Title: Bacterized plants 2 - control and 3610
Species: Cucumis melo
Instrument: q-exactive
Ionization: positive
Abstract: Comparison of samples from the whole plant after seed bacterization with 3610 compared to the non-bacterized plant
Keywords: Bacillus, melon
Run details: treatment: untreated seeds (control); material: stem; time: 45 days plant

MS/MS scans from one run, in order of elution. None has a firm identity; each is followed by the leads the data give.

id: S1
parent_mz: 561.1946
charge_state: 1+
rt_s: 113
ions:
  561.1949: 43.8  # C26H34NaO12+ (precursor)
  381.1324: 14.1
  203.0525: 100.0  # C6H12NaO6+
  175.0753: 5.4  # C11H11O2+
  137.0595: 3.0
Result: [M+Na]+ of C26H34O12; probably Tanegoside (Not validated), COc1cc(C2OCC(C(OC3OC(CO)C(O)C(O)C3O)c3ccc(O)c(OC)c3)C2CO)ccc1O or a near isomer. Confidence 0.86.
Chance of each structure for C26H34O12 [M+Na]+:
Tanegoside (Not validated), COc1cc(C2OCC(C(OC3OC(CO)C(O)C(O)C3O)c3ccc(O)c(OC)c3)C2CO)ccc1O 0.18
something else 0.82

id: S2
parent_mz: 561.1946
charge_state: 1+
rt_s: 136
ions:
  561.1935: 100.0  # C26H34NaO12+ (precursor)
  489.8793: 5.5
  402.8123: 5.5
  203.0526: 29.9  # C6H12NaO6+
  202.0597: 11.3  # C10H11NaO3+•
  201.0859: 4.9
  117.0844: 4.7
  115.9370: 4.6
  100.1209: 4.2
  96.8763: 4.4
  84.9101: 4.5
Result: Tentatively COc1cc(C(OC2OC(CO)C(O)C(O)C2O)C(CO)Oc2ccc(C=CCO)cc2OC)ccc1O or a related isomer (C26H34O12, [M+Na]+). Confidence 0.50.
Chance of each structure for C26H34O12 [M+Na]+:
COc1cc(C(OC2OC(CO)C(O)C(O)C2O)C(CO)Oc2ccc(C=CCO)cc2OC)ccc1O 0.15
something else 0.85

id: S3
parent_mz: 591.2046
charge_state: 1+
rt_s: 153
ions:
  591.2050: 100.0  # C27H36NaO13+ (precursor)
  381.1293: 9.2
  232.0712: 37.2  # C11H13NaO4+•
  203.0526: 12.5  # C6H12NaO6+
  201.0369: 7.3  # C6H10NaO6+
  185.0421: 8.2  # C6H10NaO5+
  181.0869: 6.5  # C10H13O3+
  131.0494: 8.1  # C9H7O+
  113.0219: 5.3  # C3H6NaO3+
Result: Tentatively Guaiacylglycerol beta-sinapyl ether 7-O-glucoside, COc1cc(C(OC2OC(CO)C(O)C(O)C2O)C(CO)Oc2c(OC)cc(C=CCO)cc2OC)ccc1O or a related isomer (C27H36O13, [M+Na]+). Confidence 0.64.
Chance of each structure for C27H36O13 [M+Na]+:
Guaiacylglycerol beta-sinapyl ether 7-O-glucoside, COc1cc(C(OC2OC(CO)C(O)C(O)C2O)C(CO)Oc2c(OC)cc(C=CCO)cc2OC)ccc1O 0.64
COc1cc(C=CCO)ccc1OC(CO)C(OC1OC(CO)C(O)C(O)C1O)c1cc(OC)c(O)c(OC)c1 0.08
something else 0.28
